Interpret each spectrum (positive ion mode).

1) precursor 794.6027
m/z 184.0744|100 794.6050|16[precursor] 735.5259|13 736.5342|7 733.5146|6 146.9830|5 185.0771|5 737.5468|5[C43H78O7P+ loss of C3H7N] 606.5519|5 792.5884|4 734.5156|3 611.5343|3 605.5500|2.
Interpretation: Tentatively the lipid PC O-38:5 (C46H84NO7P, [M+H]+). A better scan would help confirm this. Estimated probability 0.68. Elutes at 10.3 min.

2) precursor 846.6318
m/z 184.0747|100 846.6272|17[precursor] 185.0853|13 782.5626|9 787.5723|9 783.5626|9 789.5825|6[C47H82O7P+ loss of C3H7N] 293.1670|5 785.5527|5 664.5658|5 146.9811|5 83.0895|5 415.0473|5 788.5439|5 643.6051|5 791.5831|4 184.1110|4[C13H14N+] 163.1512|4 167.1864|4 844.5833|4 786.5941|4 788.5937|4 391.2619|4 808.0193|4 842.5862|4 383.0470|4 790.2631|3 209.1115|3.
Interpretation: Probably PC O-42:7, C50H88NO7P, as [M+H]+. A better scan would help confirm this. Estimated probability 0.73. Elutes at 10.7 min.

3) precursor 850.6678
m/z 184.0728|100 788.5868|11 783.5631|11 185.0795|11 848.6575|11 782.5632|11 791.5978|10[C47H84O7P+ loss of C3H9N] 669.4838|8[C38H70O7P+] 789.5553|6 847.6349|6 165.0497|6 846.6400|5 670.4927|5 644.5868|5 609.2993|5 125.0004|4[C2H6O4P+] 599.5018|4[C39H67O4+] 409.2117|4 371.2206|4 790.5820|4 119.0841|3 794.4735|3 162.1128|3 184.1293|3 265.2555|3 669.5724|3 665.5670|3 373.0728|3.
Interpretation: Ion C50H93NO7P+, likely [M+H]+ of C50H92NO7P; structure open. Estimated probability 0.83. Elutes at 11.4 min.

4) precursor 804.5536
m/z 184.0740|100 625.5117|12 749.5105|11[C43H74O8P+ loss of C3H5N] 146.9811|7 185.0767|7 361.2728|6[C23H37O3+] 603.5291|4 804.5510|4[precursor] 745.4746|3 665.5853|2 621.4809|2 802.6630|2 800.6527|2.
Interpretation: Probably PC 38:7, C46H78NO8P, as [M+H]+. A better scan would help confirm this. Estimated probability 0.82. Elutes at 10.3 min.

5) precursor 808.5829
m/z 146.9849|100[C4H4O4P+] 808.5864|90[precursor] 184.0753|81 625.5145|56 749.5098|48[C43H74O8P+ loss of C3H9N] 751.5305|29 747.4949|27 623.4973|23[C34H72O7P+] 627.5343|22[C41H71O4+] 806.5668|21 750.5156|19 626.5193|16 624.5071|13 603.5321|11[C39H71O4+] 605.5538|11 601.5274|9 86.1011|9 628.5289|8[C40H70NO4+] 604.5398|7[C35H75NO4P+] 748.5085|7 361.2712|7 147.9870|6 109.1045|5 752.5295|5 446.3400|5[C24H49NO4P+] 125.0021|5 97.1028|4 467.2584|4[C25H40O6P+].
Interpretation: Ion C46H83NO8P+, likely [M+H]+ of C46H82NO8P; structure open. A better scan would help confirm this. Estimated probability 0.73. Elutes at 11.5 min.

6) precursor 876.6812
m/z 184.0745|100 876.6807|18[precursor] 808.5750|12 817.6043|10 749.5120|7 121.1120|7 874.6632|6 184.1461|6 171.1223|6 814.5859|6 146.9885|5 109.1031|5 875.0875|5 874.7789|5 286.0089|5 874.0861|4 873.6813|4 579.5381|4 264.2688|4[C18H34N+] 819.6230|4[C49H88O7P+ loss of C3H7N] 601.5177|4[C39H69O4+] 811.5495|4 484.2619|4 809.5823|4 578.5253|4 635.5193|4 534.5189|4 821.6621|4.
Interpretation: Probably PC O-44:6, C52H94NO7P, as [M+H]+. Estimated probability 0.75. Elutes at 10.9 min.

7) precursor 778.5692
m/z 184.0739|100 599.4984|22 723.4898|22 146.9832|21[C4H4O4P+] 361.2704|14 185.0764|12 577.5147|11 387.2856|10 389.3020|9 775.6417|9 721.4703|8 597.4865|6 392.2885|5 774.6252|5 600.5035|5 776.6321|5 164.9959|4 164.0074|4 119.0857|3 776.5497|3 362.2808|3 733.5036|3 95.0896|3 416.2967|3 203.1773|3 778.5580|3 109.1029|3 173.1341|3.
Interpretation: Ion C45H81NO7P+, likely [M+H]+ of C45H80NO7P; structure open. Estimated probability 0.73. Elutes at 10.8 min.

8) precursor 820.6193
m/z 184.0751|100 820.6168|13[precursor] 759.5386|10 761.5540|9 185.0783|9 818.5984|5 762.5420|5[C44H77NO7P+ loss of C4H10] 764.5613|4[C44H79NO7P+ loss of C4H8] 146.9856|4 760.5775|4 638.5556|4 763.5783|2 185.1001|2 817.6493|2.
Interpretation: Probably PC O-40:6, C48H86NO7P, as [M+H]+. A better scan would help confirm this. Estimated probability 0.75. Elutes at 10.5 min.

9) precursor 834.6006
m/z 184.0751|100 361.2723|21[C23H37O3+] 834.6053|14[precursor] 649.5137|10[C36H74O7P+] 185.0773|9 146.9841|8[C4H4O4P+] 387.2802|8 362.2770|8 119.0937|8 287.2398|7 651.5181|6 650.5115|5 177.1148|5 776.6145|5 655.5457|5 766.5668|5 93.0711|5 225.1598|5 747.4808|5 669.6341|4 269.2230|4 363.2828|4 832.7928|4 125.0021|4 131.0965|4 392.3069|4 831.6965|4 733.5146|4.
Interpretation: Ion C48H85NO8P+, likely [M+H]+ of C48H84NO8P; structure open. Estimated probability 0.92. Elutes at 10.5 min.

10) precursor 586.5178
m/z 264.2681|100[C18H34N+] 282.2758|14 265.2724|13 252.2651|11 181.0779|7 333.2150|6 105.0704|6[C8H9+] 283.2848|6 485.2332|5 267.2746|5 263.7517|5 203.1783|5[C15H23+] 131.0849|5[C10H11+] 132.0913|5 267.1159|4 93.0723|4 520.4908|4 121.1038|4 207.1061|3 239.1196|3 584.5949|3.
Interpretation: Probably Cer 38:5;O2, C38H67NO3, as [M+H]+. A better scan would help confirm this. Estimated probability 0.86. Elutes at 11.4 min.

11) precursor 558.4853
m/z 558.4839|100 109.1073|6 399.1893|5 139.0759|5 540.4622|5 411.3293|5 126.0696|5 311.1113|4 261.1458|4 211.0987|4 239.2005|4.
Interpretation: Best ion formula, uncertain: C34H65NNaO3+. Another ion of the same compound would help confirm this. Elutes at 11.4 min.

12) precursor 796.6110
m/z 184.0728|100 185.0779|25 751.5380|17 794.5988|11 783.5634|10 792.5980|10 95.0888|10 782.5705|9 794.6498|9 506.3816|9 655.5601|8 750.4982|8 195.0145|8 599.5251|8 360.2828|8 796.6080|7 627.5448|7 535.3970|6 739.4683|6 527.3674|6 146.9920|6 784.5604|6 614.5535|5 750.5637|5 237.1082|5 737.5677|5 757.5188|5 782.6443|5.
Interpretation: Probably PC O-38:5, C46H84NO7P, as [M+H]+. The selected precursor is its M+2 isotope peak. Estimated probability 0.82. Elutes at 11.8 min.

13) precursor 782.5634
m/z 184.0738|100 782.5641|17[precursor] 146.9837|16[C4H4O4P+] 723.4898|13[C39H73NaO8P+ loss of C3H9N] 599.4980|10 577.5132|5 600.5001|4 780.5486|4 597.4839|4 721.4694|4 724.4974|3 86.1010|3 185.0792|2.
Interpretation: Best ion formula, uncertain: C42H82NNaO8P+. Estimated probability 0.64. Elutes at 11.5 min.

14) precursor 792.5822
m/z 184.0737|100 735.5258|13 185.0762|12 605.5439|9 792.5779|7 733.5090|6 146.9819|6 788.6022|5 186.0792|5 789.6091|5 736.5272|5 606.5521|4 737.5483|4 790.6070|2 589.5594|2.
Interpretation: Tentatively the lipid PC O-38:6 (C46H82NO7P, [M+H]+). A better scan would help confirm this. Estimated probability 0.57. Elutes at 10.8 min.

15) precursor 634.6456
m/z 268.2981|100[C18H38N+] 266.2858|44[C18H36N+] 269.3063|12 286.3036|11 125.1410|10 267.2904|9 179.1726|9 197.0921|8 632.6279|8 616.6473|7 99.0842|7 504.2946|6 270.3087|6 310.3010|6 615.6269|6 376.3232|6 632.5279|5 221.2322|5 617.6466|5 337.2812|5 556.2401|5 409.1830|5 219.0244|5 293.1316|5 278.1790|5 632.3755|4 149.0903|4 431.3802|4.
Interpretation: Best ion formula, uncertain: C42H84NO2+. Estimated probability 0.83. Elutes at 11.6 min.

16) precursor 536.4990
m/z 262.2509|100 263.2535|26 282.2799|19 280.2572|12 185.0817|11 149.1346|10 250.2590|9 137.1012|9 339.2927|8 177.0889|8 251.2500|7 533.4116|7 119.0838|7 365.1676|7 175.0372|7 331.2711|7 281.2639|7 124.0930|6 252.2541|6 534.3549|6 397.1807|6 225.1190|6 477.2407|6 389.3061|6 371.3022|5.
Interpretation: Best ion formula, uncertain: C34H66NO3+. A better scan would help confirm this. Elutes at 11.4 min.

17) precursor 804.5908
m/z 184.0744|100 146.9822|50 747.4860|46 625.5121|43 749.5062|37 603.5353|30[C39H71O4+] 623.4993|26 802.5625|23 624.5033|18 164.0122|16 361.2822|14 760.5245|12[C44H75NO7P+ loss of C3H8] 802.6535|11 467.2423|10[C24H38NO6P+•] 185.0727|9 723.4802|9 601.5275|8 750.4976|8 186.0813|8 123.0444|7[C7H7O2+] 173.0276|7 85.0399|7 748.4913|6 401.3442|6 147.9996|6 660.5928|5[C42H78NO4+] 659.5298|5 661.5392|5.
Interpretation: Best ion formula, uncertain: C47H83NO7P+. Elutes at 11.6 min.

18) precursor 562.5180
m/z 264.2702|100[C18H34N+] 559.5156|24 560.5231|22 282.2830|21 252.2789|20 308.2960|14[C20H38NO+] 265.2718|14 310.3105|13[C20H40NO+] 266.2791|12 179.0714|11[C10H11O3+] 213.1159|10 149.1305|9 309.1294|8 338.3401|8[C22H44NO+] 253.2711|8 102.9705|7 262.2530|7[C18H32N+] 471.3851|7 477.5162|7 221.1476|7 550.3549|7 85.1004|6[C6H13+] 503.3358|6 542.4301|6 280.2721|6 283.2737|6 191.1799|6[C14H23+].
Interpretation: Probably Cer 36:3;O2, C36H67NO3, as [M+H]+. Estimated probability 0.75. Elutes at 11.6 min.

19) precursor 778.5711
m/z 184.0743|100 723.4910|32 146.9830|32 599.5021|30[C39H67O4+] 361.2700|29 597.4804|26 721.4766|23 389.3022|15 387.2884|13[C25H39O3+] 575.5038|11[C37H67O4+] 185.0755|10 577.5139|10 576.5067|8 598.4805|7 79.0579|7 722.4741|7 392.2890|6 775.5359|6 776.5533|6 164.0097|6[C4H7NO4P+] 775.6387|5 418.3009|5 724.4961|5 186.0782|4 776.6604|4 733.5186|4 95.0899|4 203.1793|4.
Interpretation: Ion C45H81NO7P+, likely [M+H]+ of C45H80NO7P; structure open. A better scan would help confirm this. Estimated probability 0.73. Elutes at 11.3 min.

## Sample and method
Sample origin: Homo sapiens
Mass spectrometer: maXis
Method: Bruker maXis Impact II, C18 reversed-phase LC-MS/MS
Material: sputum
Clinical group: cystic fibrosis
Extract: ethyl acetate and methanol
Project: Longitudinal CF Sputum Samples
Repository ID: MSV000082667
